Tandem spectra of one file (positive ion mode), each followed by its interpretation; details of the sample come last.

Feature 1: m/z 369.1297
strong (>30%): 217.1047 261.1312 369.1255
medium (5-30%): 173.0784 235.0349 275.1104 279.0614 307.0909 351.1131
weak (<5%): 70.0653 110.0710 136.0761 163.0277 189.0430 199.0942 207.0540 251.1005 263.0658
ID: Small ions: 136.0761 C8H10NO+, 110.0710 C5H8N3+. No confident formula. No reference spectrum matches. It comes off at 29 s.

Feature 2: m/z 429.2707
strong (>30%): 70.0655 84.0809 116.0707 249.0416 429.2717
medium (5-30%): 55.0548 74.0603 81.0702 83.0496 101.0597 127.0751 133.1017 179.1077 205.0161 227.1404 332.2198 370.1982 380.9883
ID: [2M+H]+ of C10H18N2O3; a weak lead is Valylproline, CC(C)C(N)C(=O)N1CCCC1C(=O)O or something close to it. Class: Carboxylic acids and derivatives. Another ion of the same compound would help confirm this. (p = 0.68). It comes off at 27 s.
Peak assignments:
- 429.2717 precursor
- 370.1982 C17H28N3O6+
- 179.1077 C11H15O2+
- 127.0751 C7H11O2+
- 116.0707 C5H10NO2+
- 101.0597 C5H9O2+
- 84.0809 C5H10N+
- 83.0496 C5H7O+
- 81.0702 C6H9+
- 74.0603 C3H8NO+
- 70.0655 C4H8N+
- 55.0548 C4H7+

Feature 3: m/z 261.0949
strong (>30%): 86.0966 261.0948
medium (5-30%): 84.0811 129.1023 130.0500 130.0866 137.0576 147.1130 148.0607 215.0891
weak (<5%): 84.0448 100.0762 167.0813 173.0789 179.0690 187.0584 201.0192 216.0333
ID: Losses from the precursor: CH2O2 to 215.0891. Small ions: 130.0866 C6H12NO2+, 130.0500 C5H8NO3+, 129.1023 C6H13N2O+, 86.0966 C5H12N+, 84.0811 C5H10N+, 84.0448 C4H6NO+. Often a marker: 86.0966 (leucine or isoleucine immonium), 84.0811 (lysine or pipecolate immonium); isomers are possible. No confident formula. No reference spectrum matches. It comes off at 28 s.

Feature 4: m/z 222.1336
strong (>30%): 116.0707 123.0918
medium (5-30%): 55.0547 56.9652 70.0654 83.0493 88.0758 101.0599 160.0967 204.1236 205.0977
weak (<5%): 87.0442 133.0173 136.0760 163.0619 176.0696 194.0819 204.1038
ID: Likely formula C9H19NO5 ([M+H]+, ion C9H20NO5+). (p = 0.79). It comes off at 27 s.
Peak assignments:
- 204.1236 C9H18NO4+
- 160.0967 C7H14NO3+
- 116.0707 C5H10NO2+
- 101.0599 C5H9O2+
- 88.0758 C4H10NO+
- 83.0493 C5H7O+
- 70.0654 C4H8N+
- 55.0547 C4H7+

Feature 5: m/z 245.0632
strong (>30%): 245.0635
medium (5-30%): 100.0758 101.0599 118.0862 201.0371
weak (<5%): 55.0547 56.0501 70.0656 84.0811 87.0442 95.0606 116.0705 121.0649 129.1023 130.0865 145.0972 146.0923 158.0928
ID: Small ions: 101.0599 C5H9O2+, 87.0442 C4H7O2+, 70.0656 C4H8N+, 55.0547 C4H7+. Often a marker: 70.0656 (proline immonium); isomers are possible. No confident formula. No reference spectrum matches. It comes off at 27 s.

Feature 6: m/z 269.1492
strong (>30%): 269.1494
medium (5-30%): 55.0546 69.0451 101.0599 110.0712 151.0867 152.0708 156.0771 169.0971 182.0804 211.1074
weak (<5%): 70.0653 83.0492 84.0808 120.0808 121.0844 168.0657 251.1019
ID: The ion is C13H21N2O4+. Another ion of the same compound would help confirm this. (p = 0.94). It comes off at 27 s.
Peak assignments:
- 269.1494 precursor
- 211.1074 C10H15N2O3+
- 182.0804 C9H12NO3+
- 169.0971 C8H13N2O2+
- 168.0657 C8H10NO3+
- 152.0708 C8H10NO2+
- 151.0867 C8H11N2O+
- 120.0808 C8H10N+
- 101.0599 C5H9O2+
- 84.0808 C5H10N+
- 83.0492 C5H7O+
- 70.0653 C4H8N+
- 69.0451 C3H5N2+
- 55.0546 C4H7+

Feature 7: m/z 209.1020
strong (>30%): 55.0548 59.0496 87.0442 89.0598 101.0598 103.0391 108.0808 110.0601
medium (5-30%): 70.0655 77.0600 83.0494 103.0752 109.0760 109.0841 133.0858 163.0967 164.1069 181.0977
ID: Losses from the precursor: CH2O2 to 163.0967, C5H8O4 to 77.0600. Small ions: 163.0967 C7H15O4+, 110.0601 C6H8NO+, 109.0760 C6H9N2+, 108.0808 C7H10N+, 103.0752 C5H11O2+, 103.0391 C4H7O3+, 101.0598 C5H9O2+, 89.0598 C4H9O2+, 87.0442 C4H7O2+, 77.0600 C3H9O2+, 70.0655 C4H8N+, 59.0496 C3H7O+, 55.0548 C4H7+. Often a marker: 89.0598 (polyethylene glycol unit); isomers are possible. No confident formula. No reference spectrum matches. It comes off at 29 s.

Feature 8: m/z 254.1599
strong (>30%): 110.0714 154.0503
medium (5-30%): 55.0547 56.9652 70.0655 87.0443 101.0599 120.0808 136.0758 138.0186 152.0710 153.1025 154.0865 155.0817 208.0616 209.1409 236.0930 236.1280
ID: Ion formula probably C10H24NO6+. The call may need more than this one scan. It comes off at 27 s.

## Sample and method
Source: Homo sapiens
Instrument: Q Exactive
Sample: method: C18 RP-UHPLC Q Exactive positive; swab type: S1; extract: 90% methanol; material: feces
Dataset: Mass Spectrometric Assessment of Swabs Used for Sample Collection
